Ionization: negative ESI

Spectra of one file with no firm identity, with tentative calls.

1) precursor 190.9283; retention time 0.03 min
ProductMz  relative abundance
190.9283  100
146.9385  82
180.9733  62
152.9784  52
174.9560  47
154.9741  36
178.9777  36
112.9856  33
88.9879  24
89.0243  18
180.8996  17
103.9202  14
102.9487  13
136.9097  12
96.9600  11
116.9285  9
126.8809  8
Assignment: Reads as inorganic or metal-containing ion.

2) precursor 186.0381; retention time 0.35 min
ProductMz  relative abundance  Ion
118.0512  100  C4H8NO3- (CHNaO2 lost)
72.0089  42  C2H2NO2-
74.0246  30  C2H4NO2-
Assignment: [M-H+HCOONa]- of C4H9NO3; best candidate, uncertain: threonine, CC(O)C(N)C(=O)O. Another ion of the same compound would help confirm this.

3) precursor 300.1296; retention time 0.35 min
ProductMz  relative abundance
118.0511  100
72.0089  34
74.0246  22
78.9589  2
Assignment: Ranked ion formulas (unconfirmed): C10H22NO9- (94% of fragment height). Assuming C10H22NO9-: fragments: 118.0511 C4H8NO3-, 74.0246 C2H4NO2-, 72.0089 C2H2NO2-.

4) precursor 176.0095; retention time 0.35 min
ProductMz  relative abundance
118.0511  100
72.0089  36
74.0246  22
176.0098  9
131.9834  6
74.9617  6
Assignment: Small ions: 72.0089 C2H2NO2-.

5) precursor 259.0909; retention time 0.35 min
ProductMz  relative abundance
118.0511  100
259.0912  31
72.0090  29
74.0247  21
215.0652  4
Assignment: Small ions: 118.0511 C4H8NO3-, 74.0247 C2H4NO2-, 72.0090 C2H2NO2-. Commonly read as 74.0247 (glycinate), though other structures fit.

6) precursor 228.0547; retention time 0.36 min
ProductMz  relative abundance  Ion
118.0509  100  C4H8NO3-
168.0335  10  C4H10NO4S- (C2H4O2 lost)
119.0541  4
128.0352  3
228.0547  2  C6H14NO6S- precursor
169.0618  2
Assignment: C6H14NO6S-; most likely C6H15NO6S as [M-H]-. No structure assigned. A better scan would help confirm this.

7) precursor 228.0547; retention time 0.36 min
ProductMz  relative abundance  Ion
168.0337  100  C4H10NO4S- (C2H4O2 lost)
146.0460  5  C5H8NO4- (CH6O2S lost)
Assignment: Composition C6H14NO6S-; not identified further.

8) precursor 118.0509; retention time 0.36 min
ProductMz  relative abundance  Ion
74.0245  100  C2H4NO2- (C2H4O lost)
72.0089  86  C2H2NO2- (C2H6O lost)
118.0510  28  C4H8NO3- precursor
Assignment: [M-H]- of C4H9NO3; a weak lead is threonine, CC(O)C(N)C(=O)O or something close to it.
Ranked candidates for C4H9NO3 [M-H]-: threonine, CC(O)C(N)C(=O)O: 47%; not listed: 53%

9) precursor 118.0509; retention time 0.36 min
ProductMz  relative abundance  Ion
74.0247  100  C2H4NO2- (C2H4O lost)
72.0090  89  C2H2NO2- (C2H6O lost)
118.0511  33  C4H8NO3- precursor
104.3848  3
72.2762  3
82.4759  3
72.7275  2
82.4881  2
58.2416  2
Assignment: [M-H]- of C4H9NO3; a weak lead is threonine, CC(O)C(N)C(=O)O or something close to it.
Ranked candidates for C4H9NO3 [M-H]-: threonine, CC(O)C(N)C(=O)O: 47%; not listed: 53%

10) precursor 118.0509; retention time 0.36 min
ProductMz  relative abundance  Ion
74.0246  100  C2H4NO2- (C2H4O lost)
72.0089  74  C2H2NO2- (C2H6O lost)
Assignment: [M-H]- of C4H9NO3; a weak lead is threonine, CC(O)C(N)C(=O)O or something close to it.
Ranked candidates for C4H9NO3 [M-H]-: threonine, CC(O)C(N)C(=O)O: 47%; not listed: 53%

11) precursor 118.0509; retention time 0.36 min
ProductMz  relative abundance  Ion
74.0245  100  C2H4NO2- (C2H4O lost)
72.0089  85  C2H2NO2- (C2H6O lost)
118.0508  30  C4H8NO3- precursor
Assignment: [M-H]- of C4H9NO3; a weak lead is threonine, CC(O)C(N)C(=O)O or something close to it.
Ranked candidates for C4H9NO3 [M-H]-: threonine, CC(O)C(N)C(=O)O: 47%; not listed: 53%

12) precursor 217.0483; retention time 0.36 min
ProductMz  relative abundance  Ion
96.9696  100  CH2ClO3-
181.0721  78  C6H13O6- (HCl lost)
78.9589  75  CClO2-
96.9603  58
217.0490  39  C6H14ClO6- precursor
Assignment: Likely Mannitol, OCC(O)C(O)C(O)C(O)CO or a close isomer (C6H14O6, [M+Cl]-).
Ranked candidates for C6H14O6 [M+Cl]-: Mannitol, OCC(O)C(O)C(O)C(O)CO: 80%; not listed: 20%

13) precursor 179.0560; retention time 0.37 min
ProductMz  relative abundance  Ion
179.0559  100  C6H11O6- precursor
161.0454  66  C6H9O5- (H2O lost)
89.0244  33  C3H5O3- (C3H6O3 lost)
Assignment: Composition C6H11O6-; not identified further. A better scan would help confirm this.

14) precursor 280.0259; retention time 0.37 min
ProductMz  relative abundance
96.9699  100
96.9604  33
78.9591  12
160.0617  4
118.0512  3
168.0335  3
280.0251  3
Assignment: Reads as inorganic or metal-containing ion.

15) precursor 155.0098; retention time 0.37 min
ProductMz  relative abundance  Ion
111.0200  100  C4H3N2O2- (CO2 lost)
96.9696  8
96.9601  3
Assignment: C5H3N2O4-; most likely C5H4N2O4 as [M-H]-. No structure assigned.
Ranked candidates for C5H4N2O4 [M-H]-: Orotic acid, O=C(O)c1cc(O)nc(O)n1: 14%; 2,4-dihydroxypyrimidine-5-carboxylic acid, O=C(O)c1c[nH]c(=O)[nH]c1=O: 3%; not listed: 83%

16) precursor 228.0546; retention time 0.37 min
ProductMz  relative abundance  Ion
168.0336  100  C4H10NO4S- (C2H4O2 lost)
96.9601  8  HO4S-
146.0459  6  C5H8NO4- (CH6O2S lost)
Assignment: Composition C6H14NO6S-; not identified further.
